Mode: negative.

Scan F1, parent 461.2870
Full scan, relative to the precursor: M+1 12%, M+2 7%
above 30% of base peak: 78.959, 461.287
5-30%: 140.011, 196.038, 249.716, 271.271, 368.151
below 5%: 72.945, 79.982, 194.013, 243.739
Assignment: Tentatively the lipid LPE O-18:3 (C23H44NO6P, [M-H]-). What was isolated is the M+1 isotope of that ion. Retention 11.3 min. Collision energy 35.

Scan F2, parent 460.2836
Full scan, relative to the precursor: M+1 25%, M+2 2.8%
above 30% of base peak: 78.959 [O3P-], 140.011 [C2H7NO4P-], 196.038 [C5H11NO5P-], 460.283 [precursor]
below 5%: 122.001, 152.995 [C3H6O5P-], 155.144, 263.238, 399.229
Assignment: Tentatively the lipid LPE O-18:3 (C23H44NO6P, [M-H]-). Retention 11.3 min. Collision energy 35.

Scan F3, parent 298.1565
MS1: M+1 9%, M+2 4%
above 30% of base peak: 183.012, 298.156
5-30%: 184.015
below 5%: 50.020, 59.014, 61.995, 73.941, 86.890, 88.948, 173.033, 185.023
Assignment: Ion C16H25O3S-, likely [M-H]- of C16H26O3S; structure open. What was isolated is the M+1 isotope of that ion. Retention 11.3 min. Collision energy 35.

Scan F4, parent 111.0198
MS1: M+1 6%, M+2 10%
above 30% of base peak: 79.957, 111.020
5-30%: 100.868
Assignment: Reads as inorganic or metal-containing ion. This scan alone may not settle the call. Retention 11.3 min. Collision energy 35.

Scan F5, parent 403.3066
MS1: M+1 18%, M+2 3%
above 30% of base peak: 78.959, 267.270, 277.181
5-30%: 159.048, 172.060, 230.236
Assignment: Composition C22H43O6-; not identified further. This scan alone may not settle the call. Some main peaks are unassigned, so the spectrum may be mixed. Retention 11.3 min. Collision energy 35.

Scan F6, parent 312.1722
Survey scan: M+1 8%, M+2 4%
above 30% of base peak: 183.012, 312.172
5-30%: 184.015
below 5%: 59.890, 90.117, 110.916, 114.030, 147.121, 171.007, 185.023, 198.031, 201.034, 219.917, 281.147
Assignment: Ion C17H27O3S-, likely [M-H]- of C17H28O3S; structure open. What was isolated is the M+1 isotope of that ion. Retention 11.3 min. Collision energy 35.

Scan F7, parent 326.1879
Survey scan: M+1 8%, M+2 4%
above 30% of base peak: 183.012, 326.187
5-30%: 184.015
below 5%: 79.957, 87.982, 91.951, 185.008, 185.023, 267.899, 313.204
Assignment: [M-H]- of C18H30O3S; a weak lead is 4-dodecan-6-ylbenzenesulfonic acid, CCCCCCC(CCCCC)c1ccc(S(=O)(=O)O)cc1 or something close to it. What was isolated is the M+1 isotope of that ion. Retention 11.3 min. Collision energy 35.

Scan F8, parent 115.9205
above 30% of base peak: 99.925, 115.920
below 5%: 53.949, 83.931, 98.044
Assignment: Reads as inorganic or metal-containing ion. Retention 11.3 min. Collision energy 35.

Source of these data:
Organism: Homo sapiens
Acquired on: Thermo Fusion Tribrid Orbitrap
Treatment: none (non-IBD control)
Material: colon biopsy
Clinical group: non-IBD control
Run details: sample source: Biopsy; factor: Control; chromatography: Reversed phase; ACQUITY UPLC CSH C18 (100 x 1 mm, 1.7 um)
Data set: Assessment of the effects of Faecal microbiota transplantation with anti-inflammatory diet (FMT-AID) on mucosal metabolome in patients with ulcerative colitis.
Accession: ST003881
